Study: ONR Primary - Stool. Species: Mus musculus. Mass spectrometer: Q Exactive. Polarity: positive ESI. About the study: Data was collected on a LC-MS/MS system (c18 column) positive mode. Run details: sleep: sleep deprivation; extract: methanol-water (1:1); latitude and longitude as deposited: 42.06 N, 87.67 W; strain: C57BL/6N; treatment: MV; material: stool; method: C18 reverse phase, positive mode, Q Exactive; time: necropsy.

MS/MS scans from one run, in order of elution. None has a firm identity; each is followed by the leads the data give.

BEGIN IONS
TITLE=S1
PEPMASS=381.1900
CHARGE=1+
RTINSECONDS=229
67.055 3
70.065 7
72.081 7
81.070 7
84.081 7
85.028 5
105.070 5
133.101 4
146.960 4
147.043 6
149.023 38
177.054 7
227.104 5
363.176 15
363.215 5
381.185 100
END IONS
Small ions: 133.101 C10H13+, 105.070 C8H9+, 85.028 C4H5O2+, 84.081 C5H10N+, 81.070 C6H9+, 72.081 C4H10N+, 70.065 C4H8N+, 67.055 C5H7+. Commonly read as 84.081 (lysine or pipecolate immonium), 70.065 (proline immonium), though other structures fit. No formula scored well. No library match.

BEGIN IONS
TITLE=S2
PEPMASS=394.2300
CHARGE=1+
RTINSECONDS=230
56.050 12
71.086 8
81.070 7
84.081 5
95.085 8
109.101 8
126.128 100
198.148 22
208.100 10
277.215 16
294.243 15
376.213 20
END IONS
Small ions: 126.128 C8H16N+, 109.101 C8H13+, 95.085 C7H11+, 81.070 C6H9+, 71.086 C5H11+, 56.050 C3H6N+. No formula scored well. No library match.

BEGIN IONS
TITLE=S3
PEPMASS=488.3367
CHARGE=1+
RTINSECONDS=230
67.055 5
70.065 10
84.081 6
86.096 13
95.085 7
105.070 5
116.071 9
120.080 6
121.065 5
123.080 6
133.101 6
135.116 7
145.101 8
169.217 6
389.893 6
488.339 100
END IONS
Ion formula probably C29H46NO5+.
Peaks: 67.055 = C5H7+; 70.065 = C4H8N+; 84.081 = C5H10N+; 86.096 = C5H12N+; 95.085 = C7H11+; 105.070 = C8H9+; 116.071 = C5H10NO2+; 120.080 = C8H10N+; 121.065 = C8H9O+; 123.080 = C8H11O+; 133.101 = C10H13+; 135.116 = C10H15+; 145.101 = C11H13+; 488.339 = C29H46NO5+ (precursor)

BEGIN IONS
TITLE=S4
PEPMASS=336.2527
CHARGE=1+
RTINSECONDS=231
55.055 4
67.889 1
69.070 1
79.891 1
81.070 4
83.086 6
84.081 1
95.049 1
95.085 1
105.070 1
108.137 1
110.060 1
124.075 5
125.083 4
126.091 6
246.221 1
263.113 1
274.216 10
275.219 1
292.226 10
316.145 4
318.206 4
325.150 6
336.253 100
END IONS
Ion C20H34NO3+, likely [M+H]+ of C20H33NO3; structure open.
Peaks: 55.055 = C4H7+; 69.070 = C5H9+; 81.070 = C6H9+; 83.086 = C6H11+; 84.081 = C5H10N+; 95.049 = C6H7O+; 95.085 = C7H11+; 105.070 = C8H9+; 110.060 = C6H8NO+; 124.075 = C7H10NO+; 126.091 = C7H12NO+; 246.221 = C17H28N+ (loss of C3H6O3); 274.216 = C18H28NO+ (loss of C2H6O2); 292.226 = C18H30NO2+ (loss of C2H4O); 336.253 = C20H34NO3+ (precursor)

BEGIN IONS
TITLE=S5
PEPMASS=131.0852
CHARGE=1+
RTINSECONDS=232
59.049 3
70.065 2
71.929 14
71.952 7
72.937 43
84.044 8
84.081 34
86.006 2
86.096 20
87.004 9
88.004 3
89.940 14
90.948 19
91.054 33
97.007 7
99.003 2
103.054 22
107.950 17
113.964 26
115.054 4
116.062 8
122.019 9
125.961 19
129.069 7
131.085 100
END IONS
Precursor loses C2H4 to 103.054. Small ions: 129.069 C10H9+, 115.054 C9H7+, 103.054 C8H7+, 91.054 C7H7+. Commonly read as 91.054 (benzyl or tropylium), though other structures fit. No formula scored well. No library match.

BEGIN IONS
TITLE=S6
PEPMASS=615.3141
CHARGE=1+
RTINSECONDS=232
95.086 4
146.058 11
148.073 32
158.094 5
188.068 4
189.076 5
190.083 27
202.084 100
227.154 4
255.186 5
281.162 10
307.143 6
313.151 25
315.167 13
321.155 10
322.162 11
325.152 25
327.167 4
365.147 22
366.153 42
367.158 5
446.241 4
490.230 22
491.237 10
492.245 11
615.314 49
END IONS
Tentatively Urobilinogen, CCC1=C(C)C(Cc2[nH]c(Cc3[nH]c(CC4NC(=O)C(C)=C4CC)c(C)c3CCC(=O)O)c(CCC(=O)O)c2C)NC1=O (C33H44N4O6, [M+Na]+). Likely class: Tetrapyrroles and derivatives.
Chance of each structure for C33H44N4O6 [M+Na]+: Urobilinogen, CCC1=C(C)C(Cc2[nH]c(Cc3[nH]c(CC4NC(=O)C(C)=C4CC)c(C)c3CCC(=O)O)c(CCC(=O)O)c2C)NC1=O 0.63; CCC1=C(C)C(Cc2[nH]c(Cc3[nH]c(CC4NC(=O)C(CC)=C4C)c(C)c3CCC(=O)O)c(CCC(=O)O)c2C)NC1=O 0.04; other 0.33
Peaks: 95.086 = C7H11+; 146.058 = C7H9NNaO+; 148.073 = C7H11NNaO+; 158.094 = C9H13NNa+; 188.068 = C9H11NNaO2+; 190.083 = C9H13NNaO2+; 202.084 = C10H13NNaO2+; 227.154 = C15H19N2+; 255.186 = C17H23N2+; 281.162 = C16H22N2NaO+; 307.143 = C19H19N2O2+; 321.155 = C15H21N4O4+; 322.162 = C15H25NNaO5+; 325.152 = C17H22N2NaO3+; 365.147 = C19H22N2NaO4+; 446.241 = C25H33N3NaO3+; 490.230 = C26H33N3NaO5+; 492.245 = C26H35N3NaO5+; 615.314 = C33H44N4NaO6+ (precursor)

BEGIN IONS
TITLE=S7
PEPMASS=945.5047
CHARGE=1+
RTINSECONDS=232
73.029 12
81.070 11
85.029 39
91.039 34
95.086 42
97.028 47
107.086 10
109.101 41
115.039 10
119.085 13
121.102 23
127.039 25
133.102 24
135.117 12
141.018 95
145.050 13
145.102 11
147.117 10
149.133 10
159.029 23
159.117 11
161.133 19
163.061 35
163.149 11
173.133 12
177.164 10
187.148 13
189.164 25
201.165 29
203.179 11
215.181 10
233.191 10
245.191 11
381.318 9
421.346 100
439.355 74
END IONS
Ion C47H77O19+, likely [M+H]+ of C47H76O19; structure open.
Chance of each structure for C47H76O19 [M+H]+: Kudzusaponin SA2, CC1(C)CC2C3=CCC4C5(C)CCC(OC6OC(C(=O)O)C(O)C(O)C6OC6OC(CO)C(O)C(O)C6O)C(C)(CO)C5CCC4(C)C3(C)CCC2(C)C(OC2OCC(O)C(O)C2O)C1O 0.15; other 0.85
Peaks: 73.029 = C3H5O2+; 81.070 = C6H9+; 85.029 = C4H5O2+; 91.039 = C3H7O3+; 95.086 = C7H11+; 97.028 = C5H5O2+; 107.086 = C8H11+; 109.101 = C8H13+; 115.039 = C5H7O3+; 119.085 = C9H11+; 121.102 = C9H13+; 127.039 = C6H7O3+; 133.102 = C10H13+; 135.117 = C10H15+; 141.018 = C6H5O4+; 145.050 = C6H9O4+; 145.102 = C11H13+; 147.117 = C11H15+; 149.133 = C11H17+; 159.029 = C6H7O5+; 159.117 = C12H15+; 161.133 = C12H17+; 163.061 = C6H11O5+; 163.149 = C12H19+; 177.164 = C13H21+; 187.148 = C14H19+; 189.164 = C14H21+; 201.165 = C15H21+; 203.179 = C15H23+; 421.346 = C30H45O+; 439.355 = C30H47O2+

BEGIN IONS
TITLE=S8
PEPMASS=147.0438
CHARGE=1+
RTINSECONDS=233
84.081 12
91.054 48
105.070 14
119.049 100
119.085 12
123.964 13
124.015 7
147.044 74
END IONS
Precursor loses CO to 119.049. Small ions: 91.054 C7H7+, 84.081 C5H10N+. Commonly read as 91.054 (benzyl or tropylium), though other structures fit. No formula scored well. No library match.

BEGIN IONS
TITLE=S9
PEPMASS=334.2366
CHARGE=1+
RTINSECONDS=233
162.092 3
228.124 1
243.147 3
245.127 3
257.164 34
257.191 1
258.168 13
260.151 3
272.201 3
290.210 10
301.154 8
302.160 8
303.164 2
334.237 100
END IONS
Ion formula probably C20H32NO3+. A better scan would help confirm this.

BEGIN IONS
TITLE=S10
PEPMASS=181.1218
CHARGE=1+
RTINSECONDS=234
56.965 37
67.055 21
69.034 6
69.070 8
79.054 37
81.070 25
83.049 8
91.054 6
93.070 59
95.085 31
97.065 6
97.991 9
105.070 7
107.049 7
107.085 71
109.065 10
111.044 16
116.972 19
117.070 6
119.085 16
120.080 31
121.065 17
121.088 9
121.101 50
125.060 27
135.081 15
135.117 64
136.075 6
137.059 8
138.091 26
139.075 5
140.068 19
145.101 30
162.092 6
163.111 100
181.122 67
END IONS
Precursor loses H2O to 163.111, 2 H2O to 145.101, CH2O2 to 135.117, C2H4O2 to 121.101. Ranked ion formulas (unconfirmed): C11H17O2+, score 0.93. If C11H17O2+: fragment formulas: 163.111 C11H15O+, 145.101 C11H13+, 139.075 C8H11O2+, 137.059 C8H9O2+, 135.117 C10H15+, 135.081 C9H11O+, 125.060 C7H9O2+, 121.101 C9H13+, 121.065 C8H9O+, 119.085 C9H11+, 117.070 C9H9+, 111.044 C6H7O2+, 109.065 C7H9O+, 107.085 C8H11+, 107.049 C7H7O+, 105.070 C8H9+, 97.065 C6H9O+, 95.085 C7H11+, 93.070 C7H9+, 91.054 C7H7+, 83.049 C5H7O+, 81.070 C6H9+, 79.054 C6H7+, 69.070 C5H9+, 69.034 C4H5O+, 67.055 C5H7+. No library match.

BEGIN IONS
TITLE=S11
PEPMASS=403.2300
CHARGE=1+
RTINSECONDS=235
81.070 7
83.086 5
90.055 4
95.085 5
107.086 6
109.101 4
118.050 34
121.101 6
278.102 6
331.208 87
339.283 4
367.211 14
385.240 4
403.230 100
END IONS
Ion C18H36NaO8+, likely [M+Na]+ of C18H36O8; structure open.
Chance of each structure for C18H36O8 [M+Na]+: CCC(C)COCCOCCOCCOCCOCCOCCC(=O)O 0.30; CCCCCOCCOCCOCCOCCOCCOCCC(=O)O 0.30; other 0.40
Peaks: 81.070 = C6H9+; 83.086 = C6H11+; 95.085 = C7H11+; 107.086 = C8H11+; 109.101 = C8H13+; 121.101 = C9H13+; 331.208 = C15H32NaO6+ (loss of C3H4O2); 403.230 = C18H36NaO8+ (precursor)

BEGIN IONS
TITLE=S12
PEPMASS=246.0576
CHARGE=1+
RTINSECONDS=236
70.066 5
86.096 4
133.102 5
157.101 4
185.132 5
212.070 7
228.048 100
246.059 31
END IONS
Ion C13H12NO2S+, likely [M+H]+ of C13H11NO2S; structure open.
Peaks: 212.070 = C13H10NO2+ (loss of H2S); 228.048 = C13H10NOS+ (loss of H2O); 246.059 = C13H12NO2S+ (precursor)

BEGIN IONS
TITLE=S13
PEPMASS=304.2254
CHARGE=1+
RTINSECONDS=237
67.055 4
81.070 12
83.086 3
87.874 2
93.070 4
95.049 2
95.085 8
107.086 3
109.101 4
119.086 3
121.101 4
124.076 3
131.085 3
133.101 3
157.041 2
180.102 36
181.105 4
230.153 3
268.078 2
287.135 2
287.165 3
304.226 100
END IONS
Ion formula probably C19H30NO2+.
Peaks: 67.055 = C5H7+; 81.070 = C6H9+; 83.086 = C6H11+; 93.070 = C7H9+; 95.049 = C6H7O+; 95.085 = C7H11+; 107.086 = C8H11+; 109.101 = C8H13+; 119.086 = C9H11+; 121.101 = C9H13+; 124.076 = C7H10NO+; 131.085 = C10H11+; 133.101 = C10H13+; 180.102 = C10H14NO2+; 230.153 = C15H20NO+ (loss of C4H10O); 304.226 = C19H30NO2+ (precursor)

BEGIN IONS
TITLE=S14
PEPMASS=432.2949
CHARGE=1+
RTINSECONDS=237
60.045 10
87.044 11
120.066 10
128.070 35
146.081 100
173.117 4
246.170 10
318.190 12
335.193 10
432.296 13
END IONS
Ion formula probably C22H42NO7+. A better scan would help confirm this.
Peaks: 60.045 = C2H6NO+; 87.044 = C4H7O2+; 120.066 = C4H10NO3+; 128.070 = C6H10NO2+; 146.081 = C6H12NO3+; 173.117 = C9H17O3+; 246.170 = C12H24NO4+; 318.190 = C15H28NO6+; 432.296 = C22H42NO7+ (precursor)

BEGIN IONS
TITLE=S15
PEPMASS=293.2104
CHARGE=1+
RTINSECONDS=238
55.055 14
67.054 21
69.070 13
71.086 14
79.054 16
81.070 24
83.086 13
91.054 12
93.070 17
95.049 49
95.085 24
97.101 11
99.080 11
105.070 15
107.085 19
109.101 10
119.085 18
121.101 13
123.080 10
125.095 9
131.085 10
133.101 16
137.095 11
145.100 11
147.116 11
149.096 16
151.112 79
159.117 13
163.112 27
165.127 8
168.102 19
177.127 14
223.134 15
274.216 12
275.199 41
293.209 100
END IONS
Small ions: 163.112 C11H15O+, 159.117 C12H15+, 151.112 C10H15O+, 149.096 C10H13O+, 145.100 C11H13+, 133.101 C10H13+, 131.085 C10H11+, 121.101 C9H13+, 119.085 C9H11+, 109.101 C8H13+, 107.085 C8H11+, 105.070 C8H9+, 97.101 C7H13+, 95.085 C7H11+, 95.049 C6H7O+, 93.070 C7H9+, 91.054 C7H7+, 83.086 C6H11+, 81.070 C6H9+, 79.054 C6H7+, 71.086 C5H11+, 69.070 C5H9+, 67.054 C5H7+, 55.055 C4H7+. No formula scored well. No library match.

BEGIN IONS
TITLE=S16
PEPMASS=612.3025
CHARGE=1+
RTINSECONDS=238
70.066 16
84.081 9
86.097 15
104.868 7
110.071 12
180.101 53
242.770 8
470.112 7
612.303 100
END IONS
Ion C34H43N3NaO6+, likely [M+Na]+ of C34H43N3O6; structure open. Another ion of the same compound would help confirm this.
Peaks: 70.066 = C4H8N+; 84.081 = C5H10N+; 86.097 = C5H12N+; 110.071 = C5H8N3+; 180.101 = C10H14NO2+; 612.303 = C34H43N3NaO6+ (precursor)
